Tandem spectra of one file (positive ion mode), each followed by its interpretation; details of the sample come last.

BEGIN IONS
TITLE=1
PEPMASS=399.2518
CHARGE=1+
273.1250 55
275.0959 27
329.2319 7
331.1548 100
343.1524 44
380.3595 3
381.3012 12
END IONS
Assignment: The ion is C25H35O4+. This scan alone may not settle the call. Much of the strong signal is not assigned to this ion. RT 10.9 min.

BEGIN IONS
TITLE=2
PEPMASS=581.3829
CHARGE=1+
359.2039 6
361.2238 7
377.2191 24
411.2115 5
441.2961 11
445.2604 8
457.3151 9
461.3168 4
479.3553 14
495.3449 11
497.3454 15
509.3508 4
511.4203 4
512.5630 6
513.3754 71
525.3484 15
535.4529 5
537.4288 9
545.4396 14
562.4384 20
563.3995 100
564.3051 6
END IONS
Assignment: Best ion formula, uncertain: C36H53O6+. This scan alone may not settle the call. Much of the strong signal is not assigned to this ion. RT 10.8 min.

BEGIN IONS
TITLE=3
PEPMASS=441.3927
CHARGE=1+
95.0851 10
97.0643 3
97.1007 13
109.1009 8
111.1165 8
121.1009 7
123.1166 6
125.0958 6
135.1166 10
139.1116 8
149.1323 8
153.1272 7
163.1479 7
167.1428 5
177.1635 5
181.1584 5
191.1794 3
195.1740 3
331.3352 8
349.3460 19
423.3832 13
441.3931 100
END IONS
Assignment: A weak lead: MG 24:1, C27H52O4, [M+H]+. RT 10.7 min.
Peak formulas, by exact mass: 441.3931 C27H53O4+ precursor | 423.3832 C27H51O3+ (H2O lost) | 349.3460 C24H45O+ (C3H8O3 lost) | 331.3352 C24H43+ | 195.1740 C13H23O+ | 191.1794 C14H23+ | 181.1584 C12H21O+ | 177.1635 C13H21+ | 167.1428 C11H19O+ | 163.1479 C12H19+ | 153.1272 C10H17O+ | 149.1323 C11H17+ | 139.1116 C9H15O+ | 135.1166 C10H15+ | 125.0958 C8H13O+ | 123.1166 C9H15+ | 121.1009 C9H13+ | 111.1165 C8H15+ | 109.1009 C8H13+ | 97.1007 C7H13+ | 97.0643 C6H9O+ | 95.0851 C7H11+

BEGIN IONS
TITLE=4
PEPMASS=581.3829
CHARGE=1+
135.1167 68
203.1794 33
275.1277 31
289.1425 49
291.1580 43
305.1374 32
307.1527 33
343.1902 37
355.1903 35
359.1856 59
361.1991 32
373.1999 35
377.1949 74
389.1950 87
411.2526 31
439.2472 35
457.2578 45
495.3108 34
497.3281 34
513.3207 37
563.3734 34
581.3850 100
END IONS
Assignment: Best ion formula, uncertain: C36H53O6+. RT 10.8 min.
Peak formulas, by exact mass: 581.3850 C36H53O6+ precursor | 563.3734 C36H51O5+ (H2O lost) | 513.3207 C31H45O6+ (C5H8 lost) | 495.3108 C31H43O5+ (C5H10O lost) | 457.2578 C27H37O6+ | 439.2472 C27H35O5+ | 411.2526 C26H35O4+ | 389.1950 C22H29O6+ | 377.1949 C21H29O6+ | 373.1999 C22H29O5+ | 361.1991 C21H29O5+ | 359.1856 C21H27O5+ | 355.1903 C22H27O4+ | 343.1902 C21H27O4+ | 307.1527 C17H23O5+ | 305.1374 C17H21O5+ | 291.1580 C17H23O4+ | 289.1425 C17H21O4+ | 275.1277 C16H19O4+ | 203.1794 C15H23+ | 135.1167 C10H15+

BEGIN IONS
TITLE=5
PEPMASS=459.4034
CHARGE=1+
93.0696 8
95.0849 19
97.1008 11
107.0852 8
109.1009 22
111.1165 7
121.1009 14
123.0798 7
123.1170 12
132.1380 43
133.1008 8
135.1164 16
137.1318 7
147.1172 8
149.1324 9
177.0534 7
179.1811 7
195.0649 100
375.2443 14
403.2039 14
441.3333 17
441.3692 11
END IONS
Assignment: Best ion formula, uncertain: C27H55O5+. This scan alone may not settle the call. RT 10.8 min.

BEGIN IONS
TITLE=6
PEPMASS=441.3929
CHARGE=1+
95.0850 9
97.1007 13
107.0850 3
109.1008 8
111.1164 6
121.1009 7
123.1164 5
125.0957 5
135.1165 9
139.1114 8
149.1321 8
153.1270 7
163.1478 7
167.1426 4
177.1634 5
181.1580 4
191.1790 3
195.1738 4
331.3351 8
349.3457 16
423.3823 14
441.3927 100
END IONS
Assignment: A weak lead: MG 24:1, C27H52O4, [M+H]+. RT 10.8 min.
Peak formulas, by exact mass: 441.3927 C27H53O4+ precursor | 423.3823 C27H51O3+ (H2O lost) | 349.3457 C24H45O+ (C3H8O3 lost) | 331.3351 C24H43+ | 195.1738 C13H23O+ | 191.1790 C14H23+ | 181.1580 C12H21O+ | 177.1634 C13H21+ | 167.1426 C11H19O+ | 163.1478 C12H19+ | 153.1270 C10H17O+ | 149.1321 C11H17+ | 139.1114 C9H15O+ | 135.1165 C10H15+ | 125.0957 C8H13O+ | 123.1164 C9H15+ | 121.1009 C9H13+ | 111.1164 C8H15+ | 109.1008 C8H13+ | 107.0850 C8H11+ | 97.1007 C7H13+ | 95.0850 C7H11+

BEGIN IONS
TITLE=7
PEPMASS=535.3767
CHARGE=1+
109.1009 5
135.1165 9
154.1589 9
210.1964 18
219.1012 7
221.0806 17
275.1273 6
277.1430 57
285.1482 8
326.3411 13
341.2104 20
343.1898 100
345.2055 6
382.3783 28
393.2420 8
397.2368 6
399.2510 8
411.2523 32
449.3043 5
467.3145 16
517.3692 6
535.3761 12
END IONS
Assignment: Best ion formula, uncertain: C35H51O4+. Class: Prenol lipids. RT 10.8 min.
Peak formulas, by exact mass: 535.3761 C35H51O4+ precursor | 467.3145 C30H43O4+ (C5H8 lost) | 449.3043 C30H41O3+ (C5H10O lost) | 411.2523 C26H35O4+ | 399.2510 C25H35O4+ | 397.2368 C25H33O4+ | 393.2420 C26H33O3+ | 345.2055 C21H29O4+ | 343.1898 C21H27O4+ | 341.2104 C22H29O3+ | 285.1482 C18H21O3+ | 277.1430 C16H21O4+ | 275.1273 C16H19O4+ | 221.0806 C12H13O4+ | 219.1012 C13H15O3+ | 135.1165 C10H15+ | 109.1009 C8H13+

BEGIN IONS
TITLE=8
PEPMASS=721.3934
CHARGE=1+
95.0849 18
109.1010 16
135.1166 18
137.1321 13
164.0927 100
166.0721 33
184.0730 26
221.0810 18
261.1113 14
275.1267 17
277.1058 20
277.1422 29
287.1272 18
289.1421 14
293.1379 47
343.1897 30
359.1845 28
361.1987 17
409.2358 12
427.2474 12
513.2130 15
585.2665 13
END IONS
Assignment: By mass alone: 137.1321 C10H17+, 135.1166 C10H15+, 109.1010 C8H13+, 95.0849 C7H11+. RT 10.7 min.

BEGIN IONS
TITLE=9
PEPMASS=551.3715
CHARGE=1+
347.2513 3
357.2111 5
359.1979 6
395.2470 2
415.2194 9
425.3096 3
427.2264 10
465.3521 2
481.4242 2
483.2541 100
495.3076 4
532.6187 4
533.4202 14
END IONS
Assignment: Best ion formula, uncertain: C35H51O5+. This scan alone may not settle the call. Much of the strong signal is not assigned to this ion. RT 10.9 min.

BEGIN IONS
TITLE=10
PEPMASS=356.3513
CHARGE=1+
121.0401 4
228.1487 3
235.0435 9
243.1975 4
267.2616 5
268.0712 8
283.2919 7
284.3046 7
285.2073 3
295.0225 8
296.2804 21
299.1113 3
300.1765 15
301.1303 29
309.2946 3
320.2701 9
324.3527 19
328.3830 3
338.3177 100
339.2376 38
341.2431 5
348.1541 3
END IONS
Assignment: Best ion formula, uncertain: C22H46NO2+. RT 10.7 min.

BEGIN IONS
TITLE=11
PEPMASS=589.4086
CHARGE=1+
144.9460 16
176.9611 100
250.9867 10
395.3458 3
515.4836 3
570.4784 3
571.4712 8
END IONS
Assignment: Best ion formula, uncertain: C30H62KO8+. Another ion of the same compound would help confirm this. Much of the strong signal is not assigned to this ion. RT 10.8 min.

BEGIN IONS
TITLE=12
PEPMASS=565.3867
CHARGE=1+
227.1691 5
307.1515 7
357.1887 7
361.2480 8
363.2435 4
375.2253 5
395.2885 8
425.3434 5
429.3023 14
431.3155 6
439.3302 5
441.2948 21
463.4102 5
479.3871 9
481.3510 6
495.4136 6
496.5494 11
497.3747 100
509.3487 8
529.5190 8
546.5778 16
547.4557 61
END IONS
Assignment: Best ion formula, uncertain: C36H53O5+. This scan alone may not settle the call. RT 10.8 min.

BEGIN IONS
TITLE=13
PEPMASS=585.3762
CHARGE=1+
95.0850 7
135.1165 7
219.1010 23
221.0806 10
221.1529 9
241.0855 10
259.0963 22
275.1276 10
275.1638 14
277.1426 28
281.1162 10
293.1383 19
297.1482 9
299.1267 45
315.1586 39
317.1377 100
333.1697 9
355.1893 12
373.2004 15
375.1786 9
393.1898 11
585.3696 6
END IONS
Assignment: Best ion formula, uncertain: C35H53O7+. RT 10.8 min.
Peak formulas, by exact mass: 393.1898 C21H29O7+ | 375.1786 C21H27O6+ | 373.2004 C22H29O5+ | 355.1893 C22H27O4+ | 333.1697 C19H25O5+ | 317.1377 C18H21O5+ | 315.1586 C19H23O4+ | 299.1267 C18H19O4+ | 297.1482 C19H21O3+ | 293.1383 C16H21O5+ | 281.1162 C18H17O3+ | 277.1426 C16H21O4+ | 275.1638 C17H23O3+ | 275.1276 C16H19O4+ | 259.0963 C15H15O4+ | 241.0855 C15H13O3+ | 221.1529 C14H21O2+ | 221.0806 C12H13O4+ | 219.1010 C13H15O3+ | 135.1165 C10H15+ | 95.0850 C7H11+

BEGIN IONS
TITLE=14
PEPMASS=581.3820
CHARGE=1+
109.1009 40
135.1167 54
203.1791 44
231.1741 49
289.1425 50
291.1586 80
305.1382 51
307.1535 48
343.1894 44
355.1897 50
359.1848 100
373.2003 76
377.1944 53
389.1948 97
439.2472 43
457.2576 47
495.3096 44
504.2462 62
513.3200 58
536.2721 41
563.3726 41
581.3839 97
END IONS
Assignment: Best ion formula, uncertain: C36H53O6+. RT 10.9 min.
Peak formulas, by exact mass: 581.3839 C36H53O6+ precursor | 563.3726 C36H51O5+ (H2O lost) | 513.3200 C31H45O6+ (C5H8 lost) | 495.3096 C31H43O5+ (C5H10O lost) | 457.2576 C27H37O6+ | 439.2472 C27H35O5+ | 389.1948 C22H29O6+ | 377.1944 C21H29O6+ | 373.2003 C22H29O5+ | 359.1848 C21H27O5+ | 355.1897 C22H27O4+ | 343.1894 C21H27O4+ | 307.1535 C17H23O5+ | 305.1382 C17H21O5+ | 291.1586 C17H23O4+ | 289.1425 C17H21O4+ | 231.1741 C16H23O+ | 203.1791 C15H23+ | 135.1167 C10H15+ | 109.1009 C8H13+

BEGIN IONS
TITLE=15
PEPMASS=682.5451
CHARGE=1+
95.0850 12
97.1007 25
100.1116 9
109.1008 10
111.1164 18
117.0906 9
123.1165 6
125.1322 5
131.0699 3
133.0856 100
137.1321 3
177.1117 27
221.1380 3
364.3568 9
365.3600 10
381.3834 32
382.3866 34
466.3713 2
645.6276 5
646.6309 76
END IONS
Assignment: Reads as inorganic or metal-containing ion. This scan alone may not settle the call. RT 10.7 min.

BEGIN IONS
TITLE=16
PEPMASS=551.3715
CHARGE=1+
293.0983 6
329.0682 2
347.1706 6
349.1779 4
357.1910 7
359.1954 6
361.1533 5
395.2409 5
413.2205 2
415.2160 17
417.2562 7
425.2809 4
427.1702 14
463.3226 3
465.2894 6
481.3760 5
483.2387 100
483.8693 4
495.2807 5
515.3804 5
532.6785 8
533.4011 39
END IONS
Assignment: Best ion formula, uncertain: C35H51O5+. This scan alone may not settle the call. Much of the strong signal is not assigned to this ion. RT 10.7 min.

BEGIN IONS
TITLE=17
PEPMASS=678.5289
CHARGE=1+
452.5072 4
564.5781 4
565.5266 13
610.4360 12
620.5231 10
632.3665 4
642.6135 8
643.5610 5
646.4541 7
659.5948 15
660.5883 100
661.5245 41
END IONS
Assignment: Reads as inorganic or metal-containing ion. RT 10.8 min.

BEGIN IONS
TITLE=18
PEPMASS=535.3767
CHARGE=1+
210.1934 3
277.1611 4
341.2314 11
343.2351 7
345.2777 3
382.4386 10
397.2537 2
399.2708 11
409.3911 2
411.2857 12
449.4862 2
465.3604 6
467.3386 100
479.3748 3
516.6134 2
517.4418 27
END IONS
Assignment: Best ion formula, uncertain: C35H51O4+. This scan alone may not settle the call. Much of the strong signal is not assigned to this ion. RT 10.8 min.

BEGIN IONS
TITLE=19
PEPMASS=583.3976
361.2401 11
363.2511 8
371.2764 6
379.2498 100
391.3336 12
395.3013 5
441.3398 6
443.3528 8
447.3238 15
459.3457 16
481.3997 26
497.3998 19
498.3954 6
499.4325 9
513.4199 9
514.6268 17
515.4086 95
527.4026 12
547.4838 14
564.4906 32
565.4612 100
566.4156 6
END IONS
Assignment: The ion is C36H55O6+. This scan alone may not settle the call. RT 10.9 min.

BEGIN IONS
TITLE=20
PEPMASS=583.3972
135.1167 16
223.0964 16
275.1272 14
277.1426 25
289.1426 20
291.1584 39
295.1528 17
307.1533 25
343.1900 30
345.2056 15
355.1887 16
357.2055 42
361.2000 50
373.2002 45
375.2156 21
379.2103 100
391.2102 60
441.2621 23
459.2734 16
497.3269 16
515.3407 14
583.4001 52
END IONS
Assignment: Likely formula C36H54O6 ([M+H]+, ion C36H55O6+). RT 10.7 min.
Peak formulas, by exact mass: 583.4001 C36H55O6+ precursor | 497.3269 C31H45O5+ (C5H10O lost) | 459.2734 C27H39O6+ | 441.2621 C27H37O5+ | 391.2102 C22H31O6+ | 379.2103 C21H31O6+ | 375.2156 C22H31O5+ | 373.2002 C22H29O5+ | 361.2000 C21H29O5+ | 357.2055 C22H29O4+ | 355.1887 C22H27O4+ | 345.2056 C21H29O4+ | 343.1900 C21H27O4+ | 307.1533 C17H23O5+ | 295.1528 C16H23O5+ | 291.1584 C17H23O4+ | 289.1426 C17H21O4+ | 277.1426 C16H21O4+ | 275.1272 C16H19O4+ | 223.0964 C12H15O4+ | 135.1167 C10H15+

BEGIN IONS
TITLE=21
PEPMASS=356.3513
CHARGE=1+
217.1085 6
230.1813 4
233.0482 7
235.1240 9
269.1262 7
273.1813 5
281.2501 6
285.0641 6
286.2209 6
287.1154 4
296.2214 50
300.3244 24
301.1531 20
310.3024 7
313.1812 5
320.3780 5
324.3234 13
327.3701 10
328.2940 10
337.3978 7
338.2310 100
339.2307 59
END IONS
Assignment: Best ion formula, uncertain: C22H46NO2+. RT 10.9 min.

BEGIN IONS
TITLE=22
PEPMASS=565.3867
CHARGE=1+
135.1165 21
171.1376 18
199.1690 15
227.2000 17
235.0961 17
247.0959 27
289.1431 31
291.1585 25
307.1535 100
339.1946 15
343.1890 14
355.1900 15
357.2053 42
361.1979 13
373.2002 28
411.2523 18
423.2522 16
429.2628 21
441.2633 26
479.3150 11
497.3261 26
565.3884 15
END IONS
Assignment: Best ion formula, uncertain: C36H53O5+. RT 10.8 min.
Peak formulas, by exact mass: 565.3884 C36H53O5+ precursor | 497.3261 C31H45O5+ (C5H8 lost) | 479.3150 C31H43O4+ (C5H10O lost) | 441.2633 C27H37O5+ | 429.2628 C26H37O5+ | 423.2522 C27H35O4+ | 411.2523 C26H35O4+ | 373.2002 C22H29O5+ | 357.2053 C22H29O4+ | 355.1900 C22H27O4+ | 343.1890 C21H27O4+ | 339.1946 C22H27O3+ | 307.1535 C17H23O5+ | 291.1585 C17H23O4+ | 289.1431 C17H21O4+ | 247.0959 C14H15O4+ | 235.0961 C13H15O4+ | 227.2000 C14H27O2+ | 199.1690 C12H23O2+ | 171.1376 C10H19O2+ | 135.1165 C10H15+

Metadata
Source given for the study: soil microbial community
Acquired on: LTQ Orbitrap Velos Pro
Time: 180 min after wet-up
Material: arid grassland soil
Method: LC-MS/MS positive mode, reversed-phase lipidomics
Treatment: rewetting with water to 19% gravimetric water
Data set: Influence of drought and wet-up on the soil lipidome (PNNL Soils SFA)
Keywords: soil lipidomics, drought, wet-up
Accession: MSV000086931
